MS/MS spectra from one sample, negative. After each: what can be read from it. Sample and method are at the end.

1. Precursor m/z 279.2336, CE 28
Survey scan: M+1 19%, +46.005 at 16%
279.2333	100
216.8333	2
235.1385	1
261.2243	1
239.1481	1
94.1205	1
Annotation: Best ion formula, uncertain: C18H31O2-. This scan alone may not settle the call. It comes off at 49 s.

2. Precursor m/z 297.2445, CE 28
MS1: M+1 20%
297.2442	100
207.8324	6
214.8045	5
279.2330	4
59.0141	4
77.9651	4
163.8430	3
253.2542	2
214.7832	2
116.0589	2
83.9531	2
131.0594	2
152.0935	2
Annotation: Best ion formula, uncertain: C18H33O3-. This scan alone may not settle the call. It comes off at 50 s.

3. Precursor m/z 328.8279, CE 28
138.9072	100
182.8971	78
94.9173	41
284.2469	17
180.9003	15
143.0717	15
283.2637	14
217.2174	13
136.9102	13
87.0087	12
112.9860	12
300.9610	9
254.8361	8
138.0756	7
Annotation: Likely inorganic or metal-containing ion. The spectrum may be mixed. It comes off at 50 s.

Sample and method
Organism or sample type: Mus musculus
Mass spectrometer: Thermo Q Exactive HF hybrid Orbitrap
Run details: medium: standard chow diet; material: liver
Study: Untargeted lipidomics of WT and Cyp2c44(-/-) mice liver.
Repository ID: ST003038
